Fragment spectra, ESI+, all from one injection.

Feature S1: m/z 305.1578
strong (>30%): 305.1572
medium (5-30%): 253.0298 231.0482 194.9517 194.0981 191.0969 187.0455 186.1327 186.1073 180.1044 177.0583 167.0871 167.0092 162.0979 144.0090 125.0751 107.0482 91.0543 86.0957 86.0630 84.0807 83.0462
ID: By mass alone: 91.0543 C7H7+, 86.0957 C5H12N+, 84.0807 C5H10N+. Often a marker: 91.0543 (benzyl or tropylium), 86.0957 (leucine or isoleucine immonium), 84.0807 (lysine or pipecolate immonium); isomers are possible. Observed at 2.3 min.

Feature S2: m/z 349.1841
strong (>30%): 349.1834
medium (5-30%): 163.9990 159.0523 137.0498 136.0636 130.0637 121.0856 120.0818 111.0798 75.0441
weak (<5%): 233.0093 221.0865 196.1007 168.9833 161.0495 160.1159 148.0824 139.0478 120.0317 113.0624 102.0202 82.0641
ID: By mass alone: 121.0856 C5H13O3+, 120.0818 C8H10N+, 75.0441 C3H7O2+. Often a marker: 120.0818 (phenylalanine immonium); isomers are possible. Observed at 2.3 min.

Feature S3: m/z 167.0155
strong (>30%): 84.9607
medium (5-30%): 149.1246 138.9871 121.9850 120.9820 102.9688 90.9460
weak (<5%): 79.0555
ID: Reads as inorganic or metal-containing ion. Observed at 1.9 min.

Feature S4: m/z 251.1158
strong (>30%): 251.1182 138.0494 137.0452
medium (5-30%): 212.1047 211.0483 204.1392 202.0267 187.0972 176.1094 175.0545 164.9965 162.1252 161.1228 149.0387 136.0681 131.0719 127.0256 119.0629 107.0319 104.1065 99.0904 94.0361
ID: Tentative composition C11H15N4O3+. This scan alone may not settle the call. Some main peaks are unassigned, so the spectrum may be mixed. Observed at 2.3 min.

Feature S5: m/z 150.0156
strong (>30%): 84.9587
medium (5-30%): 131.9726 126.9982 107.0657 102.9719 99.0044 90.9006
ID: Reads as inorganic or metal-containing ion. This scan alone may not settle the call. Observed at 1.1 min.

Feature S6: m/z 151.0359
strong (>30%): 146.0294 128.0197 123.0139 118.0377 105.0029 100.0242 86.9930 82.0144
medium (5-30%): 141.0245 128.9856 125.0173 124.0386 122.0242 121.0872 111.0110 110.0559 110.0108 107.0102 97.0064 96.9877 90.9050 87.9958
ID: Likely magnesium adduct ion: MgC5H7N2O2+. Observed at 2.2 min.

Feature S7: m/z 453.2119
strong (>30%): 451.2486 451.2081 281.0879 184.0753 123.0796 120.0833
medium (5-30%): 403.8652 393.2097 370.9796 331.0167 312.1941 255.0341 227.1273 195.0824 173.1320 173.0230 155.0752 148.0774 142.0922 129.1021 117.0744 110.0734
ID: Mass differences fit C2H8NO4P to 312.1941. Observed at 2.4 min.

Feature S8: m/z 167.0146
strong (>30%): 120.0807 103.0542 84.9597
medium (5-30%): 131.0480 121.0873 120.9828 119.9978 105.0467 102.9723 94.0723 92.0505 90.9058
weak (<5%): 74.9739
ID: Reads as inorganic or metal-containing ion. Observed at 1.1 min.

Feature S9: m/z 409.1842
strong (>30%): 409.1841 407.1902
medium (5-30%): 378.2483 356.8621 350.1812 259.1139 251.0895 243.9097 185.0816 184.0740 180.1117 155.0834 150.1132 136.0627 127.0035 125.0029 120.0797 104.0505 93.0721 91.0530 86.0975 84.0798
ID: By mass alone: 150.1132 C6H16NO3+, 127.0035 C5H3O4+, 104.0505 C7H6N+, 86.0975 C5H12N+. Observed at 2.3 min.

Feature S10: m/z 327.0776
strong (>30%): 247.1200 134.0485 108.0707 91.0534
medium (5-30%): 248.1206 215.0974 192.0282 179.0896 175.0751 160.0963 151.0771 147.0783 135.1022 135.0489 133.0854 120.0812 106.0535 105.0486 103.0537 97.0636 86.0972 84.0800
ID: Mass differences fit SO3 to 247.1200. By mass alone: 120.0812 C8H10N+, 103.0537 C8H7+, 86.0972 C5H12N+, 84.0800 C5H10N+. Often a marker: 120.0812 (phenylalanine immonium), 84.0800 (lysine or pipecolate immonium); isomers are possible. Observed at 2.4 min.

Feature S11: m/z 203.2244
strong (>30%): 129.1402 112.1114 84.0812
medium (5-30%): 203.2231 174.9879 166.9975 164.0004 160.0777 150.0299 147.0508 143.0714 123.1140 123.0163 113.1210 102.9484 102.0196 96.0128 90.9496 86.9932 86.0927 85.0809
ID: Ion formula C10H27N4+; adduct and structure open. This scan alone may not settle the call. Some main peaks are unassigned, so the spectrum may be mixed. Observed at 2.2 min.

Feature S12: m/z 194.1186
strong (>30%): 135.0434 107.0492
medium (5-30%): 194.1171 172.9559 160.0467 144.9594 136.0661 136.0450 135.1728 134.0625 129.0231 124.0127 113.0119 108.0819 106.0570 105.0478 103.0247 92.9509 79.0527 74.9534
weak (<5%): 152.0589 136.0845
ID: Ion C11H16NO2+, likely [M+H]+ of C11H15NO2; structure open. This scan alone may not settle the call. Observed at 2.3 min.

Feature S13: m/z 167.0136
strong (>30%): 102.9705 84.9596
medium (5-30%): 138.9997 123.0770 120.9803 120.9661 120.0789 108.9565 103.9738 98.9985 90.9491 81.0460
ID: Likely calcium adduct ion: CaC5H7N2O2+. Observed at 1.8 min.

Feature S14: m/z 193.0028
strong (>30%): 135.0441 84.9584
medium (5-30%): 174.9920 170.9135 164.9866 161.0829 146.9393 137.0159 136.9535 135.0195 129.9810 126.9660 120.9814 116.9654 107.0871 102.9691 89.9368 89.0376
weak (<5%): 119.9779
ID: Reads as inorganic or metal-containing ion. Observed at 1.7 min.

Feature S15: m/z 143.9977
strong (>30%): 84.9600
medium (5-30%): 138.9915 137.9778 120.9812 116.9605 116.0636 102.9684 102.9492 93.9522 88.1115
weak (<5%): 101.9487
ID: Reads as inorganic or metal-containing ion. Observed at 1.7 min.

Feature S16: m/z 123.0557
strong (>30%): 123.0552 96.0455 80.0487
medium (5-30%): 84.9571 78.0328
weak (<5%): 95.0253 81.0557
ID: [M+H]+ of C6H6N2O, probably Nicotinamide, NC(=O)c1cccnc1. Class: Pyridines and derivatives. Observed at 2.1 min.
Chance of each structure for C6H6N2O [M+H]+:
- Nicotinamide, NC(=O)c1cccnc1: 90%
- none of these: 10%

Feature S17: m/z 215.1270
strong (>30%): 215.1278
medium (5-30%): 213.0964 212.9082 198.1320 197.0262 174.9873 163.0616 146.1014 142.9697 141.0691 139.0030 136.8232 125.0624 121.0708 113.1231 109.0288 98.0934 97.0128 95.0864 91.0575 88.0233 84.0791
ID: By mass alone: 95.0864 C7H11+. Observed at 2.3 min.

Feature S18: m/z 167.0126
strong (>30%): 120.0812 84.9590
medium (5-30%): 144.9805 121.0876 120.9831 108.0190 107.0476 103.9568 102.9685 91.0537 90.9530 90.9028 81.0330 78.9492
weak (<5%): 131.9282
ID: Likely calcium adduct ion: CaC5H7N2O2+. This scan alone may not settle the call. Observed at 1.2 min.

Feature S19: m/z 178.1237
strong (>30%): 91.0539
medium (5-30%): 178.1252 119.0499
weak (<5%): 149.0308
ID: Ion formula C11H16NO+; adduct and structure open. This scan alone may not settle the call. Observed at 2.2 min.
Chance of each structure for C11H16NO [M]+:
- (2-formylphenyl)methyl-trimethylazanium, C[N+](C)(C)Cc1ccccc1C=O: 18%
- trimethyl(phenacyl)azanium, C[N+](C)(C)CC(=O)c1ccccc1: 16%
- trimethyl-(4-methylbenzoyl)azanium, Cc1ccc(C(=O)[N+](C)(C)C)cc1: 10%
- none of these: 56%

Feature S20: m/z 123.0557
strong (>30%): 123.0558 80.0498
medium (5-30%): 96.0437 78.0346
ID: Fragments: 96.0437 C5H6NO+, 80.0498 C5H6N+. [M+H]+ of C6H6N2O, probably Nicotinamide, NC(=O)c1cccnc1. Observed at 1.6 min.
Chance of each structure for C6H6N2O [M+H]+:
- Nicotinamide, NC(=O)c1cccnc1: 90%
- none of these: 10%

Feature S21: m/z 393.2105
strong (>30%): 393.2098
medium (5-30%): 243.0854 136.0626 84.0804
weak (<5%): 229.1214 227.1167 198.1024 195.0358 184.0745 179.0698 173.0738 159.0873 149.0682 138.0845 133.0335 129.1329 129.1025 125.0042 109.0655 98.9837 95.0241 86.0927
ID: By mass alone: 109.0655 C7H9O+, 95.0241 C4H3N2O+, 84.0804 C5H10N+. Often a marker: 84.0804 (lysine or pipecolate immonium); isomers are possible. Observed at 2.3 min.

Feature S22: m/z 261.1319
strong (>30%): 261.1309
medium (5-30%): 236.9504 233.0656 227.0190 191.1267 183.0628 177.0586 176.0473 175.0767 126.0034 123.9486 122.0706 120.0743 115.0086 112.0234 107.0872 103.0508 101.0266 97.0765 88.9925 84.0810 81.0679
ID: Mass differences fit C6H12O6 to 81.0679. By mass alone: 97.0765 C5H9N2+, 84.0810 C5H10N+. Often a marker: 84.0810 (lysine or pipecolate immonium); isomers are possible. Observed at 2.3 min.

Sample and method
Species: Mus musculus
MS platform: maXis
Health: uninfected control
Material: heart tissue
Study: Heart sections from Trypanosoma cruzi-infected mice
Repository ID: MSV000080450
